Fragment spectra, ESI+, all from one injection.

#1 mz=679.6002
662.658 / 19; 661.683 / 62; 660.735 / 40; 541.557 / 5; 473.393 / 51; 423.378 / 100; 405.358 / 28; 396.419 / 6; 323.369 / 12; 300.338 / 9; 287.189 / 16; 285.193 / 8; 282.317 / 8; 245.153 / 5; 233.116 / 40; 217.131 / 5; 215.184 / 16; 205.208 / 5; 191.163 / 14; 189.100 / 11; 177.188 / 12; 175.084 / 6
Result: Tentative composition C46H79O3+. A better scan would help confirm this. RT = 26.1 min

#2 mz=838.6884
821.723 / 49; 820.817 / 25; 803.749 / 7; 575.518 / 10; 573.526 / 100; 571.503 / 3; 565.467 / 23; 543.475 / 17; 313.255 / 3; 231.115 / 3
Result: Tentative composition C53H92NO6+. Likely class: Glycerolipids. (p = 0.74). RT = 26.1 min.
Assigned peaks: 575.518 C41H67O+ | 573.526 C41H67N+• | 565.467 C34H63NO5+• | 543.475 C36H63O3+

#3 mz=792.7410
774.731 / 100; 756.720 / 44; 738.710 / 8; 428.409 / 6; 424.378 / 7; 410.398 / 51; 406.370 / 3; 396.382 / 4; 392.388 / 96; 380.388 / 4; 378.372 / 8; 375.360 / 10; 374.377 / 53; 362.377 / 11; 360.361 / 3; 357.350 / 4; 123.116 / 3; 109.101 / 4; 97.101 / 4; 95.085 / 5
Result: A weak lead: Cer 50:2;O4, C50H97NO5, [M+H]+. (p = 0.69). RT = 26.1 min.
Assigned peaks: 774.731 C50H96NO4+ (loss of H2O) | 756.720 C50H94NO3+ (loss of 2 H2O) | 738.710 C50H92NO2+ (loss of 3 H2O) | 428.409 C26H54NO3+ | 424.378 C26H50NO3+ | 410.398 C26H52NO2+ | 396.382 C25H50NO2+ | 392.388 C26H50NO+ | 378.372 C25H48NO+ | 375.360 C26H47O+ | 374.377 C26H48N+ | 362.377 C25H48N+ | 95.085 C7H11+

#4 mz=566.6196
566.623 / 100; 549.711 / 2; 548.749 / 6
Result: Reads as inorganic or metal-containing ion. (p = 0.80). RT = 26.2 min

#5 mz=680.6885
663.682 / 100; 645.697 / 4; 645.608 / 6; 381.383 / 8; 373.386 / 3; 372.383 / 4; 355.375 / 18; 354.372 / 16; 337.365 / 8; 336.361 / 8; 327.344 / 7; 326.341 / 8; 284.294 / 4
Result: Composition C44H90NO3+; not identified further. Some main peaks are unassigned, so the spectrum may be mixed. RT = 26.2 min

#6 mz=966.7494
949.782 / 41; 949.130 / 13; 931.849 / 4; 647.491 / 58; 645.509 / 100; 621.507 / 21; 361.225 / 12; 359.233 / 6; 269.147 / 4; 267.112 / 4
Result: Tentative composition C63H100NO6+. (p = 0.74). RT = 26.2 min.
Assigned peaks: 647.491 C42H65NO4+• | 645.509 C40H69O6+ | 621.507 C38H69O6+

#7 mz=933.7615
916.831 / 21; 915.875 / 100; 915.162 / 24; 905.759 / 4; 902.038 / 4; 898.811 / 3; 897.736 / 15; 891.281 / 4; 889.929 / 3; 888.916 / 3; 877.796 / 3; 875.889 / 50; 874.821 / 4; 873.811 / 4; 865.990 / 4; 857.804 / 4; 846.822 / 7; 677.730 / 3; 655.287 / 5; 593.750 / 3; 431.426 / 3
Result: Tentative composition C59H101N2O6+. Another ion of the same compound would help confirm this. RT = 26.3 min

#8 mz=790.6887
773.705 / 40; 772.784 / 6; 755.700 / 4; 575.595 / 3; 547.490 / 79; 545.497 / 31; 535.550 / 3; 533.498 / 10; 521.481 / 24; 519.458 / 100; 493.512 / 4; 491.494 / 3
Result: Likely formula C49H88O6 ([M+NH4]+, ion C49H92NO6+). Likely class: Glycerolipids. A better scan would help confirm this. (p = 0.92). RT = 26.4 min.
Assigned peaks: 547.490 C32H67O6+ | 519.458 C30H63O6+

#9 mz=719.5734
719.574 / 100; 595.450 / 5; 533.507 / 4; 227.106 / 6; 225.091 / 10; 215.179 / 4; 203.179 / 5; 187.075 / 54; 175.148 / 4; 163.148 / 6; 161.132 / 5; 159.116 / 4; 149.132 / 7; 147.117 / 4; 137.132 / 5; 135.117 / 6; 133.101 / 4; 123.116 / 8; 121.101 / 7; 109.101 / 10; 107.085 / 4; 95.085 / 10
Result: Likely formula C51H74O2 ([M+H]+, ion C51H75O2+). Likely class: Prenol lipids. (p = 0.75). RT = 26.4 min.
Assigned peaks: 719.574 C51H75O2+ (precursor) | 595.450 C42H59O2+ | 533.507 C39H65+ | 227.106 C15H15O2+ | 225.091 C15H13O2+ | 215.179 C16H23+ | 203.179 C15H23+ | 187.075 C12H11O2+ | 175.148 C13H19+ | 163.148 C12H19+ | 161.132 C12H17+ | 159.116 C12H15+ | 149.132 C11H17+ | 147.117 C11H15+ | 137.132 C10H17+ | 135.117 C10H15+ | 133.101 C10H13+ | 123.116 C9H15+ | 121.101 C9H13+ | 109.101 C8H13+ | 107.085 C8H11+ | 95.085 C7H11+
Ranked candidates for C51H74O2 [M+H]+: CC(C)=CCCC(C)=CCCC(C)=CCCC(C)=CCCC(C)=CCCC(C)=CCCC(C)=CCCC(C)CCC1=C(C)C(=O)c2ccccc2C1=O 29% | something else 71%

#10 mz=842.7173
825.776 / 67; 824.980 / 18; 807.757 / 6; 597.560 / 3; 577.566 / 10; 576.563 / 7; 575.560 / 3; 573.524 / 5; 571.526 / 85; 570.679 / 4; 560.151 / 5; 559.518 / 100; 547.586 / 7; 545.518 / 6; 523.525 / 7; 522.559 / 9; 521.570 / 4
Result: Tentative composition C53H96NO6+. A better scan would help confirm this. (p = 0.88). RT = 26.4 min.
Assigned peaks: 577.566 C42H73+ | 573.524 C38H69O3+ | 571.526 C35H71O5+ | 522.559 C35H72NO+

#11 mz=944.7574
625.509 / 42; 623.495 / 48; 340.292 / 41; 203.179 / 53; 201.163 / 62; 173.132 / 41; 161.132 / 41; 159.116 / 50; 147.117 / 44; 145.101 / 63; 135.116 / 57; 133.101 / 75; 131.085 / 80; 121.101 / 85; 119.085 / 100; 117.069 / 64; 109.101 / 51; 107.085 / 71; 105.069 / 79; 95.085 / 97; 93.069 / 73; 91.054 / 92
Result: Low-mass fragments fit 173.132 C13H17+, 161.132 C12H17+, 159.116 C12H15+, 147.117 C11H15+, 145.101 C11H13+, 135.116 C10H15+, 133.101 C10H13+, 131.085 C10H11+, 121.101 C9H13+, 119.085 C9H11+, 117.069 C9H9+, 109.101 C8H13+, 107.085 C8H11+, 105.069 C8H9+, 95.085 C7H11+, 93.069 C7H9+, 91.054 C7H7+. Possible markers: 91.054 (benzyl or tropylium). RT = 26.4 min

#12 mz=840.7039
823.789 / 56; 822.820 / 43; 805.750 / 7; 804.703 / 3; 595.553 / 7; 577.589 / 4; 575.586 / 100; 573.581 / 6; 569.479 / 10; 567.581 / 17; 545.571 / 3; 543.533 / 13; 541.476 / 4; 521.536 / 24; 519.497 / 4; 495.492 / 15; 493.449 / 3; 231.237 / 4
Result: Tentative composition C53H94NO6+. RT = 26.6 min

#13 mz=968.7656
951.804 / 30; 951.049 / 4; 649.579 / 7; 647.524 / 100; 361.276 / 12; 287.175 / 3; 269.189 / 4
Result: Composition C63H102NO6+; not identified further. A better scan would help confirm this. (p = 0.91). RT = 26.6 min.
Assigned peaks: 647.524 C40H71O6+ | 361.276 C26H35N+• | 269.189 C19H25O+

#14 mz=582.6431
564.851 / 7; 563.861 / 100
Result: Reads as inorganic or metal-containing ion. A better scan would help confirm this. (p = 0.78). RT = 26.6 min

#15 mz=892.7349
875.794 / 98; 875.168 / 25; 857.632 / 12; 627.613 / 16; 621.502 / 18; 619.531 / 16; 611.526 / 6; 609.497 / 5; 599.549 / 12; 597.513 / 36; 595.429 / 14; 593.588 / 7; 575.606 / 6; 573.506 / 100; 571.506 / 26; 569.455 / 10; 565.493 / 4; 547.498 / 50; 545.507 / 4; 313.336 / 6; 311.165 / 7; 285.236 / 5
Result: Tentative composition C57H98NO6+. RT = 26.6 min

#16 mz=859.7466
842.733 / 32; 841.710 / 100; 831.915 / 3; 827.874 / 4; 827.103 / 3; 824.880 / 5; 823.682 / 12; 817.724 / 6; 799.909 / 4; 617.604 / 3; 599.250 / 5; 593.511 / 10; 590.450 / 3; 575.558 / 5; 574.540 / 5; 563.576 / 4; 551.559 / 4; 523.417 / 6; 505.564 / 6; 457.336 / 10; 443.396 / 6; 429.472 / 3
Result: Tentative composition C53H99N2O6+. Another ion of the same compound would help confirm this. (p = 0.63). RT = 26.8 min.
Assigned peaks: 841.710 C53H95NO6+• | 817.724 C52H97O6+ (loss of CH2N2) | 593.511 C37H69O5+ | 574.540 C34H72NO5+ | 443.396 C29H51N2O+

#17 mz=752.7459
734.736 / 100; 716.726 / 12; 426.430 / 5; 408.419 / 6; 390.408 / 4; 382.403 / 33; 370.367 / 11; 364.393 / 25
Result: A weak lead: Cer 48:0;O3, C48H97NO4, [M+H]+. (p = 0.67). RT = 26.9 min.
Assigned peaks: 734.736 C48H96NO3+ (loss of H2O) | 716.726 C48H94NO2+ (loss of 2 H2O) | 426.430 C27H56NO2+ | 408.419 C27H54NO+ | 382.403 C25H52NO+ | 370.367 C23H48NO2+ | 364.393 C25H50N+

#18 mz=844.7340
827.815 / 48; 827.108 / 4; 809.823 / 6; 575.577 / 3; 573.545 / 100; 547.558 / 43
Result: Tentative composition C53H98NO6+. A better scan would help confirm this. (p = 0.69). RT = 26.9 min.
Assigned peaks: 573.545 C35H73O5+

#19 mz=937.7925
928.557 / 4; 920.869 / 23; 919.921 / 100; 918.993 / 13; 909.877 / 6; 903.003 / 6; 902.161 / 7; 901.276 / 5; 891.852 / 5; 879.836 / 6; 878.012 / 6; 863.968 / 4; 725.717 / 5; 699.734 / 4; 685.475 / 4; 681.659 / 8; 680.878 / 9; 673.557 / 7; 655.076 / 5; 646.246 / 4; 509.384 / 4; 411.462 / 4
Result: Tentative composition C59H105N2O6+. Another ion of the same compound would help confirm this. RT = 27.1 min

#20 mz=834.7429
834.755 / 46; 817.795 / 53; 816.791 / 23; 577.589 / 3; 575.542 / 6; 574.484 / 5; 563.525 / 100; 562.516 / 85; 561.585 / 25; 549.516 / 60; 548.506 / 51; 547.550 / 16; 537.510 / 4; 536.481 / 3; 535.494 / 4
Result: Tentative composition C52H98NO6+. What was isolated is the M+2 isotope of that ion. (p = 0.80). RT = 27.1 min

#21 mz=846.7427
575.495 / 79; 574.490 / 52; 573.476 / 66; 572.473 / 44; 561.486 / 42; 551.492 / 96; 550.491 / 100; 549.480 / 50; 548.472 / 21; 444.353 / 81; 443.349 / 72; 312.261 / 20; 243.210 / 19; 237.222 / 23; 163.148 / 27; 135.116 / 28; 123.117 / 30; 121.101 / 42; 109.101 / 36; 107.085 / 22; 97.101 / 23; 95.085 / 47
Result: Tentative composition C53H98NO6+. What was isolated is the M+2 isotope of that ion. RT = 27.1 min

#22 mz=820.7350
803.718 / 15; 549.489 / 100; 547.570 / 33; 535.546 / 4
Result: Tentative composition C51H98NO6+. RT = 27.4 min

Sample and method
Source given for the study: soil microbial community
MS platform: LTQ Orbitrap Velos Pro
This injection: method: LC-MS/MS positive mode, reversed-phase lipidomics; treatment: rewetting with water to 19% gravimetric water; time: 20 min after wet-up; material: arid grassland soil
Data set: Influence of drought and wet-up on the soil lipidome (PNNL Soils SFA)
